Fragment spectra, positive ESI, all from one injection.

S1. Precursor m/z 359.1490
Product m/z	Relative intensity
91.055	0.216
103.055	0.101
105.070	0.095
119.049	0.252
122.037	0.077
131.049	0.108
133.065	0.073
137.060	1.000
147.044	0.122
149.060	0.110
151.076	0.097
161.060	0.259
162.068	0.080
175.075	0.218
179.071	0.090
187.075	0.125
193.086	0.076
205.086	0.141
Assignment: [M+H-H2O]+ of C20H24O7; best candidate, uncertain: COc1cc(C(O)C(CO)Oc2ccc(C=CCO)cc2OC)ccc1O. (p = 0.59). CE 27.5.
Ranked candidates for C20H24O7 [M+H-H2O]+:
COc1cc(C(O)C(CO)Oc2ccc(C=CCO)cc2OC)ccc1O 0.59
none of these 0.41
Peaks:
91.055: C7H7+
103.055: C8H7+
105.070: C8H9+
119.049: C8H7O+
131.049: C9H7O+
133.065: C9H9O+
137.060: C8H9O2+
147.044: C9H7O2+
149.060: C9H9O2+
151.076: C9H11O2+
161.060: C10H9O2+
175.075: C11H11O2+
179.071: C10H11O3+
187.075: C12H11O2+
193.086: C11H13O3+
205.086: C12H13O3+

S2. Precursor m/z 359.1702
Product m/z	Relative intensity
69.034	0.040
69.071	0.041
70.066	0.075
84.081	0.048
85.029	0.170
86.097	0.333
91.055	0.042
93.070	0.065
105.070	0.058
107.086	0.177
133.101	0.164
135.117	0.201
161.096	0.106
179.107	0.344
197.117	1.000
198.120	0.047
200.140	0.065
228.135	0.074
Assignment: Mass differences fit C6H10O5 to 197.117, C6H12O6 to 179.107. Low-mass fragments fit 135.117 C10H15+, 133.101 C10H13+, 107.086 C8H11+, 105.070 C8H9+, 93.070 C7H9+, 86.097 C5H12N+. CE 27.5.

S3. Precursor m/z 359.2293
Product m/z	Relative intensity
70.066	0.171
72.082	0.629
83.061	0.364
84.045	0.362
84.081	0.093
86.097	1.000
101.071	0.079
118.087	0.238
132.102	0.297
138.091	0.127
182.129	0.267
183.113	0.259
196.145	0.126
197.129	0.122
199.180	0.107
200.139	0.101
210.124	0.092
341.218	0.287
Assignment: [M+H]+ of C16H30N4O5; a weak lead is Gln-Val-Leu, CC(C)CC(NC(=O)C(NC(=O)C(N)CCC(N)=O)C(C)C)C(=O)O or something close to it. (p = 0.52). CE 27.5.
Ranked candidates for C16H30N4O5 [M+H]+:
Gln-Val-Leu, CC(C)CC(NC(=O)C(NC(=O)C(N)CCC(N)=O)C(C)C)C(=O)O 0.26
Gln-Val-Ile, CCC(C)C(NC(=O)C(NC(=O)C(N)CCC(N)=O)C(C)C)C(=O)O 0.07
none of these 0.67
Peaks:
70.066: C4H8N+
72.082: C4H10N+
83.061: C4H7N2+
84.045: C4H6NO+
84.081: C5H10N+
86.097: C5H12N+
101.071: C4H9N2O+
118.087: C5H12NO2+
132.102: C6H14NO2+
138.091: C8H12NO+
182.129: C9H16N3O+
183.113: C9H15N2O2+
196.145: C10H18N3O+
197.129: C10H17N2O2+
199.180: C11H23N2O+
200.139: C9H18N3O2+
210.124: C10H16N3O2+
341.218: C16H29N4O4+ loss of H2O

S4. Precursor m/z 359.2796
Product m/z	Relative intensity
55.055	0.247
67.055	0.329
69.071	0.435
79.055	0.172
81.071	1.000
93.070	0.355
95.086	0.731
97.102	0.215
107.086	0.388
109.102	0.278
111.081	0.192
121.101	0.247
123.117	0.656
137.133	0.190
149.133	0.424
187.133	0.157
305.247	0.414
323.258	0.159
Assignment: Likely formula C20H38O5 ([M+H]+, ion C20H39O5+). (p = 0.73). CE 27.5.
Peaks:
55.055: C4H7+
67.055: C5H7+
69.071: C5H9+
79.055: C6H7+
81.071: C6H9+
93.070: C7H9+
95.086: C7H11+
97.102: C7H13+
107.086: C8H11+
109.102: C8H13+
111.081: C7H11O+
121.101: C9H13+
123.117: C9H15+
137.133: C10H17+
149.133: C11H17+
187.133: C10H19O3+
305.247: C20H33O2+ loss of 3 H2O
323.258: C20H35O3+ loss of 2 H2O

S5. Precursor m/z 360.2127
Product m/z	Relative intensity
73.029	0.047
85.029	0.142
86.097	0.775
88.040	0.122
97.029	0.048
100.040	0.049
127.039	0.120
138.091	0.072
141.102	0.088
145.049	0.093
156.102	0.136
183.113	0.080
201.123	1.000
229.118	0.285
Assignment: [M+H]+ of C16H29N3O6; a weak lead is Asp-Leu-Ile, CCC(C)C(NC(=O)C(CC(C)C)NC(=O)C(N)CC(=O)O)C(=O)O or something close to it. (p = 0.50). CE 27.5.
Peaks:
73.029: C3H5O2+
85.029: C4H5O2+
86.097: C5H12N+
88.040: C3H6NO2+
97.029: C5H5O2+
100.040: C4H6NO2+
127.039: C6H7O3+
138.091: C8H12NO+
141.102: C7H13N2O+
145.049: C6H9O4+
156.102: C8H14NO2+
183.113: C9H15N2O2+
201.123: C9H17N2O3+
229.118: C10H17N2O4+

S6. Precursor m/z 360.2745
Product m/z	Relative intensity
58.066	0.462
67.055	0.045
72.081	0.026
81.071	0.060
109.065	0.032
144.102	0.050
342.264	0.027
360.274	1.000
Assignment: Likely formula C19H37NO5 ([M+H]+, ion C19H38NO5+). (p = 0.84). CE 27.5.
Peaks:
58.066: C3H8N+
67.055: C5H7+
72.081: C4H10N+
81.071: C6H9+
109.065: C7H9O+
144.102: C7H14NO2+
342.264: C19H36NO4+ loss of H2O
360.274: C19H38NO5+ (precursor)

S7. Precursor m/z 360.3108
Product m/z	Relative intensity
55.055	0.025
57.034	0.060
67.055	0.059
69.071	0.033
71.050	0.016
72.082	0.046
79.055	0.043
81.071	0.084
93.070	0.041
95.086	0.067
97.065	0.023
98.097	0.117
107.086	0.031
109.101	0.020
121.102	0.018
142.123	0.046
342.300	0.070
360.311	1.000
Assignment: Likely formula C20H41NO4 ([M+H]+, ion C20H42NO4+). (p = 0.89). CE 27.5.
Peaks:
55.055: C4H7+
57.034: C3H5O+
67.055: C5H7+
69.071: C5H9+
71.050: C4H7O+
72.082: C4H10N+
79.055: C6H7+
81.071: C6H9+
93.070: C7H9+
95.086: C7H11+
97.065: C6H9O+
98.097: C6H12N+
107.086: C8H11+
109.101: C8H13+
121.102: C9H13+
142.123: C8H16NO+
342.300: C20H40NO3+ loss of H2O
360.311: C20H42NO4+ (precursor)

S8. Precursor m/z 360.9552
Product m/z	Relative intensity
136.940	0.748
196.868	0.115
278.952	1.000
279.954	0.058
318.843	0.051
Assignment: Likely inorganic or metal-containing ion. (p = 0.80). CE 27.5.

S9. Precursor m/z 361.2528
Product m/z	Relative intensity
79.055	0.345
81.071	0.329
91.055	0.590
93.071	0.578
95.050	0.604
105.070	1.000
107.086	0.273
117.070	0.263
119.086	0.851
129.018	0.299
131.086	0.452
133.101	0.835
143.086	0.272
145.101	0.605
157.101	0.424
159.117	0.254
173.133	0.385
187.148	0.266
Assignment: Candidate ion formulas, none certain: C26H33O+, score 0.84. If C26H33O+: main product ions: 187.148 C14H19+, 173.133 C13H17+, 159.117 C12H15+, 157.101 C12H13+, 145.101 C11H13+, 143.086 C11H11+, 133.101 C10H13+, 131.086 C10H11+, 119.086 C9H11+, 117.070 C9H9+, 107.086 C8H11+, 105.070 C8H9+, 95.050 C6H7O+, 93.071 C7H9+, 91.055 C7H7+, 81.071 C6H9+, 79.055 C6H7+. CE 27.5.

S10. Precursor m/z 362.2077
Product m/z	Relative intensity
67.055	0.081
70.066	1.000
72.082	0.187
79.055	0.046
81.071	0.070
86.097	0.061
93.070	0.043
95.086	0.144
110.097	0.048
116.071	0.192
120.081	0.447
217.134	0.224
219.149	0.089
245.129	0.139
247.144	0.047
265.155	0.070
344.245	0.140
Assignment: Likely formula C19H27N3O4 ([M+H]+, ion C19H28N3O4+). (p = 0.81). CE 27.5.
Ranked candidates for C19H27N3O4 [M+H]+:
Pro-Phe-Val, CC(C)C(NC(=O)C(Cc1ccccc1)NC(=O)C1CCCN1)C(=O)O 0.21
Phe-Pro-Val, CC(C)C(NC(=O)C1CCCN1C(=O)C(N)Cc1ccccc1)C(=O)O 0.08
Val-Phe-Pro, CC(C)C(N)C(=O)NC(Cc1ccccc1)C(=O)N1CCCC1C(=O)O 0.07
Phe-Val-Pro, CC(C)C(NC(=O)C(N)Cc1ccccc1)C(=O)N1CCCC1C(=O)O 0.05
none of these 0.59
Peaks:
67.055: C5H7+
70.066: C4H8N+
72.082: C4H10N+
79.055: C6H7+
81.071: C6H9+
86.097: C5H12N+
93.070: C7H9+
95.086: C7H11+
110.097: C7H12N+
116.071: C5H10NO2+
120.081: C8H10N+
217.134: C13H17N2O+
219.149: C13H19N2O+
245.129: C14H17N2O2+
247.144: C14H19N2O2+
265.155: C14H21N2O3+ loss of C5H7NO

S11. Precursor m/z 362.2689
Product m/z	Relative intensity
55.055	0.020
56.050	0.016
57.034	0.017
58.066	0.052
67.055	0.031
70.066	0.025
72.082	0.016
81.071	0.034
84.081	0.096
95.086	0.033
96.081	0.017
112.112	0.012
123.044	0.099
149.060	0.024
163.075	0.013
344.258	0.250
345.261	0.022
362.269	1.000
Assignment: Likely formula C22H35NO3 ([M+H]+, ion C22H36NO3+). (p = 0.81). CE 27.5.
Peaks:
55.055: C4H7+
56.050: C3H6N+
57.034: C3H5O+
58.066: C3H8N+
67.055: C5H7+
70.066: C4H8N+
72.082: C4H10N+
81.071: C6H9+
84.081: C5H10N+
95.086: C7H11+
96.081: C6H10N+
112.112: C7H14N+
123.044: C7H7O2+
149.060: C9H9O2+
163.075: C10H11O2+
344.258: C22H34NO2+ loss of H2O
362.269: C22H36NO3+ (precursor)

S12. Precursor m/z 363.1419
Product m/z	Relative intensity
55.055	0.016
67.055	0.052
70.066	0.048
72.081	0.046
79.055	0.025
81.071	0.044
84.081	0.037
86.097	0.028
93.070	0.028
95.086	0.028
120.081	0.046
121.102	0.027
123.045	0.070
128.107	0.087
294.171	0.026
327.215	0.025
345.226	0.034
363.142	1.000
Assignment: Low-mass fragments fit 128.107 C7H14NO+, 123.045 C7H7O2+, 121.102 C9H13+, 120.081 C8H10N+, 95.086 C7H11+, 93.070 C7H9+, 86.097 C5H12N+, 84.081 C5H10N+. CE 27.5.

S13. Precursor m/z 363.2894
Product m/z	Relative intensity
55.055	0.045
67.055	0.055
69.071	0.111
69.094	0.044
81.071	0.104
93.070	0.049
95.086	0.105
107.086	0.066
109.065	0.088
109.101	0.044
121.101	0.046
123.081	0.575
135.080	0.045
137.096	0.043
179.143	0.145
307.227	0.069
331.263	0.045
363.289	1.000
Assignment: [M+H]+ of C23H38O3; a weak lead is methyl 11-(3,4-dimethyl-5-pentylfuran-2-yl)undec-10-enoate, CCCCCc1oc(C=CCCCCCCCCC(=O)OC)c(C)c1C or something close to it. Likely class: Fatty Acyls. (p = 0.54). CE 27.5.
Ranked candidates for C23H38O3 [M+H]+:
methyl 11-(3,4-dimethyl-5-pentylfuran-2-yl)undec-10-enoate, CCCCCc1oc(C=CCCCCCCCCC(=O)OC)c(C)c1C 0.54
none of these 0.46
Peaks:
55.055: C4H7+
67.055: C5H7+
69.071: C5H9+
81.071: C6H9+
93.070: C7H9+
95.086: C7H11+
107.086: C8H11+
109.065: C7H9O+
109.101: C8H13+
121.101: C9H13+
123.081: C8H11O+
135.080: C9H11O+
137.096: C9H13O+
179.143: C12H19O+
307.227: C19H31O3+ loss of C4H8
331.263: C22H35O2+ loss of CH4O
363.289: C23H39O3+ (precursor)

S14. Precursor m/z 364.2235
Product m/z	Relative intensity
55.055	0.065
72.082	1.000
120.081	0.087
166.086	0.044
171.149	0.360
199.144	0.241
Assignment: [M+H]+ of C19H29N3O4; probably Val-Val-Phe, CC(C)C(N)C(=O)NC(C(=O)NC(Cc1ccccc1)C(=O)O)C(C)C or a near isomer. Likely class: Polypeptides. (p = 0.76). CE 27.5.
Ranked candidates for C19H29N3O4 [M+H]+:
Val-Val-Phe, CC(C)C(N)C(=O)NC(C(=O)NC(Cc1ccccc1)C(=O)O)C(C)C 0.76
none of these 0.24
Peaks:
55.055: C4H7+
72.082: C4H10N+
120.081: C8H10N+
166.086: C9H12NO2+
171.149: C9H19N2O+
199.144: C10H19N2O2+

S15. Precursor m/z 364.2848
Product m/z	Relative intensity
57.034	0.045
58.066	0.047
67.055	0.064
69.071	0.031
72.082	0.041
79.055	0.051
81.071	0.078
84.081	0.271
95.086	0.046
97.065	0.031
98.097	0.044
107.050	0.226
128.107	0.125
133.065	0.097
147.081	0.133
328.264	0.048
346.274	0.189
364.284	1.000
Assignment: Likely formula C22H37NO3 ([M+H]+, ion C22H38NO3+). (p = 0.78). CE 27.5.
Peaks:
57.034: C3H5O+
58.066: C3H8N+
67.055: C5H7+
69.071: C5H9+
72.082: C4H10N+
79.055: C6H7+
81.071: C6H9+
84.081: C5H10N+
95.086: C7H11+
97.065: C6H9O+
98.097: C6H12N+
107.050: C7H7O+
128.107: C7H14NO+
133.065: C9H9O+
147.081: C10H11O+
328.264: C22H34NO+ loss of 2 H2O
346.274: C22H36NO2+ loss of H2O
364.284: C22H38NO3+ (precursor)

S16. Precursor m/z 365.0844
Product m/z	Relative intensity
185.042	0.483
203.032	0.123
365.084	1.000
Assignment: Likely formula C15H18O9 ([M+Na]+, ion C15H18NaO9+). (p = 0.83). CE 27.5.
Ranked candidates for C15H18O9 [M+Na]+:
Caffeic acid 3-glucoside, O=C(O)C=Cc1ccc(O)c(OC2OC(CO)C(O)C(O)C2O)c1 0.07
Glucocaffeic acid, O=C(O)C=Cc1ccc(OC2OC(CO)C(O)C(O)C2O)c(O)c1 0.04
none of these 0.89
Peaks:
185.042: C6H10NaO5+
203.032: C9H8NaO4+
365.084: C15H18NaO9+ (precursor)

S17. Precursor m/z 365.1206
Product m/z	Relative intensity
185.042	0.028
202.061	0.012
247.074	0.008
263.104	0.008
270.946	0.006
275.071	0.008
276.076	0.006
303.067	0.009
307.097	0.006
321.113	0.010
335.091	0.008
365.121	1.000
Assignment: [M+Na]+ of C16H22O8; a weak lead is coniferin, COc1cc(C=CCO)ccc1OC1OC(CO)C(O)C(O)C1O or something close to it. CE 27.5.

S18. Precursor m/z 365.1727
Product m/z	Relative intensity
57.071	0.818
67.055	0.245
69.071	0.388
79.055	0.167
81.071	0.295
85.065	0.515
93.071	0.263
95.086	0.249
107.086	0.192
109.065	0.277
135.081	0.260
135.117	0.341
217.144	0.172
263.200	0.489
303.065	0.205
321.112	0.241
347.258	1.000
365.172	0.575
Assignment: Low-mass fragments fit 135.117 C10H15+, 135.081 C9H11O+, 109.065 C7H9O+, 107.086 C8H11+, 93.071 C7H9+. CE 27.5.

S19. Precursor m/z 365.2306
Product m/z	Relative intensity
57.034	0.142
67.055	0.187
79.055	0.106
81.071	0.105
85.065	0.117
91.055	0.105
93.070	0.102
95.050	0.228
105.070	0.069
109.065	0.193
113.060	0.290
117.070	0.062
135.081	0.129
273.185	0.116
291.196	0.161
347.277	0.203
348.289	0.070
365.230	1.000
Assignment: Low-mass fragments fit 135.081 C9H11O+, 117.070 C9H9+, 113.060 C6H9O2+, 109.065 C7H9O+, 105.070 C8H9+, 95.050 C6H7O+, 93.070 C7H9+, 91.055 C7H7+, 85.065 C5H9O+. CE 27.5.

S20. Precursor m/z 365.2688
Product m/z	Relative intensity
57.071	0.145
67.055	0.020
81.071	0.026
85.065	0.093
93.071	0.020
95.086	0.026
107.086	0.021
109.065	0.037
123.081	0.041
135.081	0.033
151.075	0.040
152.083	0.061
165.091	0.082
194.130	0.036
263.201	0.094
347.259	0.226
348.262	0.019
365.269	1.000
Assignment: Likely formula C22H36O4 ([M+H]+, ion C22H37O4+). (p = 0.86). CE 27.5.
Peaks:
57.071: C4H9+
67.055: C5H7+
81.071: C6H9+
85.065: C5H9O+
93.071: C7H9+
95.086: C7H11+
107.086: C8H11+
109.065: C7H9O+
123.081: C8H11O+
135.081: C9H11O+
151.075: C9H11O2+
152.083: C9H12O2+•
165.091: C10H13O2+
194.130: C12H18O2+•
263.201: C17H27O2+
347.259: C22H35O3+ loss of H2O
365.269: C22H37O4+ (precursor)

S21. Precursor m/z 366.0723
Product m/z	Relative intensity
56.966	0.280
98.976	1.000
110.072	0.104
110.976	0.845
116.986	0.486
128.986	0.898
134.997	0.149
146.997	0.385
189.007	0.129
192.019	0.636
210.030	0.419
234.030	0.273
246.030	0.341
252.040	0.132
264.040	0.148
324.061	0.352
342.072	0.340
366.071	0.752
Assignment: Mass differences fit C2H2O to 324.061, C5H8O4 to 234.030. Low-mass fragments fit 110.072 C5H8N3+. CE 27.5.

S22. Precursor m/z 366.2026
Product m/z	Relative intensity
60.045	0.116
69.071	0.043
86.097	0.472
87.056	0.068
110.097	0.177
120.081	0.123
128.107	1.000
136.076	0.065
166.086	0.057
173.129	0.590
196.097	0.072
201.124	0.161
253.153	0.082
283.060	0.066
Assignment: [M+H]+ of C18H27N3O5; a weak lead is Ser-Leu-Phe, CC(C)CC(NC(=O)C(N)CO)C(=O)NC(Cc1ccccc1)C(=O)O or something close to it. Likely class: Polypeptides. (p = 0.52). CE 27.5.
Ranked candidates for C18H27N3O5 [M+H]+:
Ser-Ile-Phe, CCC(C)C(NC(=O)C(N)CO)C(=O)NC(Cc1ccccc1)C(=O)O 0.23
Ser-Leu-Phe, CC(C)CC(NC(=O)C(N)CO)C(=O)NC(Cc1ccccc1)C(=O)O 0.13
none of these 0.64
Peaks:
60.045: C2H6NO+
69.071: C5H9+
86.097: C5H12N+
87.056: C3H7N2O+
110.097: C7H12N+
120.081: C8H10N+
128.107: C7H14NO+
136.076: C8H10NO+
166.086: C9H12NO2+
173.129: C8H17N2O2+
196.097: C10H14NO3+
201.124: C9H17N2O3+

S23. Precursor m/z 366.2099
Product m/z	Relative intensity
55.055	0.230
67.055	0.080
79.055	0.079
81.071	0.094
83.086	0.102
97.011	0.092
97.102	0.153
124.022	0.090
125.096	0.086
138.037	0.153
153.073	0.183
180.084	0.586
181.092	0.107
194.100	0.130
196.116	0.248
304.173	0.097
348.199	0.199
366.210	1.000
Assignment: Likely formula C20H31NO3S ([M+H]+, ion C20H32NO3S+). (p = 0.84). CE 27.5.
Peaks:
55.055: C4H7+
67.055: C5H7+
79.055: C6H7+
81.071: C6H9+
83.086: C6H11+
97.011: C5H5S+
97.102: C7H13+
124.022: C6H6NS+
125.096: C8H13O+
138.037: C7H8NS+
153.073: C9H13S+
180.084: C10H14NS+
181.092: C10H15NS+•
194.100: C11H16NS+
196.116: C11H18NS+
304.173: C18H26NOS+ loss of C2H6O2
348.199: C20H30NO2S+ loss of H2O
366.210: C20H32NO3S+ (precursor)

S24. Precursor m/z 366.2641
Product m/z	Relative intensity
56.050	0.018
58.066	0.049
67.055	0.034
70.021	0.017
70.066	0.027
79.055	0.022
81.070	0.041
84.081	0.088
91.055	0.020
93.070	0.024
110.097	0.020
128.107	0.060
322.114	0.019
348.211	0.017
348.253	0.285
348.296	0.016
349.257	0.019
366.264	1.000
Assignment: Likely formula C21H35NO4 ([M+H]+, ion C21H36NO4+). (p = 0.84). CE 27.5.
Peaks:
56.050: C3H6N+
58.066: C3H8N+
67.055: C5H7+
70.066: C4H8N+
79.055: C6H7+
81.070: C6H9+
84.081: C5H10N+
91.055: C7H7+
93.070: C7H9+
110.097: C7H12N+
128.107: C7H14NO+
348.253: C21H34NO3+ loss of H2O
366.264: C21H36NO4+ (precursor)

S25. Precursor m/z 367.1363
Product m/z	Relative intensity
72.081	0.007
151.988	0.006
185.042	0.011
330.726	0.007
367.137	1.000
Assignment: Best ion formula, uncertain: C16H24NaO8+. CE 27.5.

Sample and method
Study organism: Pinellia ternata
Mass spectrometer: Q Exactive
Dataset: Reference metabolome of Pinellia ternata, several tissues, redundant spectra removed
